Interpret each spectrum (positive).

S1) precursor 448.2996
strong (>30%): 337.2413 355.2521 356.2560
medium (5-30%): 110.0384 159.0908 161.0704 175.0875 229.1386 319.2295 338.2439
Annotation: Formula: undetermined. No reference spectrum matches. Eluted at 239 s.

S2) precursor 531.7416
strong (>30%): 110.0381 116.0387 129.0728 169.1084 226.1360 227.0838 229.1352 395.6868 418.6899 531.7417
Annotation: Small ions: 169.1084 C7H13N4O+. Formula: undetermined. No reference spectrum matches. Eluted at 243 s.

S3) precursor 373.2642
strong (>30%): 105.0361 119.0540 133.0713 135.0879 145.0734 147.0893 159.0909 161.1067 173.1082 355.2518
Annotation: Neutral losses: H2O to 355.2518. Small ions: 161.1067 C10H13N2+, 159.0909 C10H11N2+. Commonly read as 159.0909 (tryptophan immonium), though other structures fit. Formula: undetermined. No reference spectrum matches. Eluted at 244 s.

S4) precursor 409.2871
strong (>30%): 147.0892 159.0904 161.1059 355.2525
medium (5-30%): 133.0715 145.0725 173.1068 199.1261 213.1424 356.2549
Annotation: Small ions: 173.1068 C11H13N2+. Formula: undetermined. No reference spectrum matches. Eluted at 245 s.

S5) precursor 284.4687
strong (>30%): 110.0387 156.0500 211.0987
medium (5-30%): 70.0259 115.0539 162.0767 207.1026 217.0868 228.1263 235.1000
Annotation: Formula: undetermined. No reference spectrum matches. Eluted at 245 s.

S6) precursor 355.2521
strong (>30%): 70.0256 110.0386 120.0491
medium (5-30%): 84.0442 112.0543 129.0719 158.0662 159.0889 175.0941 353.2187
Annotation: Small ions: 84.0442 C4H6NO+. Commonly read as 84.0442 (glutamate or glutamine fragment), though other structures fit. Formula: undetermined. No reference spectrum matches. Eluted at 246 s.

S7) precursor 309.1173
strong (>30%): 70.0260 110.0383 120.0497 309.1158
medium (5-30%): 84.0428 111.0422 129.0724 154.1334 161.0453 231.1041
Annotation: Small ions: 154.1334 C8H16N3+. Formula: undetermined. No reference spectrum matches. Eluted at 251 s.

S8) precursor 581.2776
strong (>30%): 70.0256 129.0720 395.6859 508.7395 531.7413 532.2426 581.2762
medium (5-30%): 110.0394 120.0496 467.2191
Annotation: Formula: undetermined. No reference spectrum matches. Eluted at 251 s.

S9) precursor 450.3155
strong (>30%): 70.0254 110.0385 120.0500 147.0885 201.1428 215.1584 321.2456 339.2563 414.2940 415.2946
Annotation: Neutral losses: 2 H2O to 414.2940. Formula: undetermined. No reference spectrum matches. Eluted at 253 s.

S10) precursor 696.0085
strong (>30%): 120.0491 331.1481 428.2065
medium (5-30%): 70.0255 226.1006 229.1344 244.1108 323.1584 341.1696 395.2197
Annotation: Formula: undetermined. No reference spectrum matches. Eluted at 260 s.

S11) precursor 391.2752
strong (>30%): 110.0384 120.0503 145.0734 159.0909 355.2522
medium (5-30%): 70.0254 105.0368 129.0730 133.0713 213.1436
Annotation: Neutral losses: 2 H2O to 355.2522. Small ions: 159.0909 C10H11N2+. Commonly read as 159.0909 (tryptophan immonium), though other structures fit. Formula: undetermined. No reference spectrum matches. Eluted at 261 s.

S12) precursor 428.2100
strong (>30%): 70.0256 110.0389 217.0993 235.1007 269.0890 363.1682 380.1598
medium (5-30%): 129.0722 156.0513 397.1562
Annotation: Formula: undetermined. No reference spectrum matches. Eluted at 261 s.

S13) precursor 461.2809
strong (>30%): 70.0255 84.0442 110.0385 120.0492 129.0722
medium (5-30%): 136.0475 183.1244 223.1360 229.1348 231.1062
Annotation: Small ions: 84.0442 C4H6NO+. Commonly read as 84.0442 (glutamate or glutamine fragment), though other structures fit. Formula: undetermined. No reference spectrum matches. Eluted at 262 s.

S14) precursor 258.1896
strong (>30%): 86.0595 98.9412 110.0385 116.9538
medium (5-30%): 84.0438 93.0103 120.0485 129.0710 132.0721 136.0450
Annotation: Small ions: 86.0595 C4H8NO+, 84.0438 C4H6NO+. Formula: undetermined. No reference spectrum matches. Eluted at 263 s.

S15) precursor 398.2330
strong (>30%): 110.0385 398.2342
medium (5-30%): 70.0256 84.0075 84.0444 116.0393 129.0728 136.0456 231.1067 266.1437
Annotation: Tentative composition C24H32NO4+. A better scan would help confirm this. Eluted at 269 s.

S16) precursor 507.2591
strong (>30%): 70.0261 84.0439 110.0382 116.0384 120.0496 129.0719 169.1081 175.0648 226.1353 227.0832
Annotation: Small ions: 169.1081 C7H13N4O+, 84.0439 C4H6NO+. Commonly read as 84.0439 (glutamate or glutamine fragment), though other structures fit. Formula: undetermined. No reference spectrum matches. Eluted at 276 s.

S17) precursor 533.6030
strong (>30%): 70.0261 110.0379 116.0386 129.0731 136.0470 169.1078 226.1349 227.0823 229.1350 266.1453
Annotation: Small ions: 169.1078 C7H13N4O+. Formula: undetermined. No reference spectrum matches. Eluted at 278 s.

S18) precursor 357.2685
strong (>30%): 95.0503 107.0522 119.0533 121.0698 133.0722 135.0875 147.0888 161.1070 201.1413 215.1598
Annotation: Formula: undetermined. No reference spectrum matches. Eluted at 278 s.

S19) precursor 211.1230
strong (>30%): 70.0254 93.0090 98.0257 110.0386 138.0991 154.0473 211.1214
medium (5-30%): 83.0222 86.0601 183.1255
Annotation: Formula: undetermined. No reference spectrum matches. Eluted at 283 s.

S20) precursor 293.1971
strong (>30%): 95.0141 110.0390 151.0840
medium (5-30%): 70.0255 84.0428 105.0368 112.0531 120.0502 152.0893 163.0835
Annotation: Formula: undetermined. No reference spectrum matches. Eluted at 289 s.

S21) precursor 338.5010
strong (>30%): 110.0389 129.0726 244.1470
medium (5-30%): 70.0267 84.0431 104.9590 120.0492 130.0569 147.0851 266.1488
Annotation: Formula: undetermined. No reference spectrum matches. Eluted at 309 s.

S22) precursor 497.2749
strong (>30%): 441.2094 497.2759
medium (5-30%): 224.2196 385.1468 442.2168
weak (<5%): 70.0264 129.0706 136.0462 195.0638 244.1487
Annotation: Neutral losses: C4H8 to 441.2094. Formula: undetermined. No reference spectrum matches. Eluted at 340 s.

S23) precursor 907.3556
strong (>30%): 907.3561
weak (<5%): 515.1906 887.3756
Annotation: Tentative composition C42H60NaO20+. A better scan would help confirm this. Eluted at 394 s.

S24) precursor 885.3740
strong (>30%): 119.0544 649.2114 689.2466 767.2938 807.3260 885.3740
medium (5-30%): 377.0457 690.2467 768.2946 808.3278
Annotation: Tentative composition C42H61O20+. This ion alone may not settle the call. Eluted at 395 s.
Peak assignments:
885.3740 C42H61O20+ (precursor)
807.3260 C36H55O20+ (C6H6 lost)
689.2466 C27H45O20+ (C15H16 lost)
649.2114 C31H37O15+

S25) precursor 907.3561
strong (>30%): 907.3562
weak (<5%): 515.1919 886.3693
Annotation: Tentative composition C42H60NaO20+. A better scan would help confirm this. Eluted at 396 s.
Peak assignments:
907.3562 C42H60NaO20+ (precursor)
515.1919 C27H31O10+

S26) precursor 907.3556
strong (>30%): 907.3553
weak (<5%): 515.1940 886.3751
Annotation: Tentative composition C42H60NaO20+. A better scan would help confirm this. Eluted at 397 s.
Peak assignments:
907.3553 C42H60NaO20+ (precursor)
515.1940 C18H36NaO15+

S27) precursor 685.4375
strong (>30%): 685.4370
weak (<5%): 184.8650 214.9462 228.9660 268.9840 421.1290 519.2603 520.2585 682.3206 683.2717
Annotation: Tentative composition C42H63NaO4P+. This ion alone may not settle the call. Eluted at 411 s.

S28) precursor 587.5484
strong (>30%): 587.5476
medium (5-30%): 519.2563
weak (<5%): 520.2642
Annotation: Reads as inorganic or metal-containing ion. A better scan would help confirm this. Eluted at 438 s.

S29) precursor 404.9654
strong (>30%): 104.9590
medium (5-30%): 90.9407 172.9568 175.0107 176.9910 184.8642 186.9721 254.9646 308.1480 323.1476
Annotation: Reads as inorganic or metal-containing ion. Eluted at 449 s.

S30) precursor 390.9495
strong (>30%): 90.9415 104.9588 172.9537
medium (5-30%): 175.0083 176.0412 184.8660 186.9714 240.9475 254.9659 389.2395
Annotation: Reads as inorganic or metal-containing ion. Eluted at 452 s.

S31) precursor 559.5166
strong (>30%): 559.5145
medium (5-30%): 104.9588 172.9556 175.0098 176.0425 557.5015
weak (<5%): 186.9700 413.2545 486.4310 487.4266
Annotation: Reads as inorganic or metal-containing ion. A better scan would help confirm this. Eluted at 470 s.

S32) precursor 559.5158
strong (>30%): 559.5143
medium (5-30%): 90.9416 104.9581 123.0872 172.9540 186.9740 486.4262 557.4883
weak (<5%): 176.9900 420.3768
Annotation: Reads as inorganic or metal-containing ion. A better scan would help confirm this. Eluted at 491 s.

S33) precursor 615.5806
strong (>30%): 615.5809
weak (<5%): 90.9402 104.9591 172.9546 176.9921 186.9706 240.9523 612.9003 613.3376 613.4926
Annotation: Reads as inorganic or metal-containing ion. Eluted at 535 s.

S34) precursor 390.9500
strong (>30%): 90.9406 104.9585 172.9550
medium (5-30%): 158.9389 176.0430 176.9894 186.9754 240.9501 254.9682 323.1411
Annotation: Reads as inorganic or metal-containing ion. Eluted at 546 s.

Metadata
Instrument: impact HD
Preparation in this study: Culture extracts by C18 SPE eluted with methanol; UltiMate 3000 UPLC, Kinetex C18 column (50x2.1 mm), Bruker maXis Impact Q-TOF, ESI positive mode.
Run details: run type: medium control; material: bacterial culture extract; time: 48 h; medium: BHI
Study: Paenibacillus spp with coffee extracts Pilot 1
Tags: Paenibacillus, Coffee
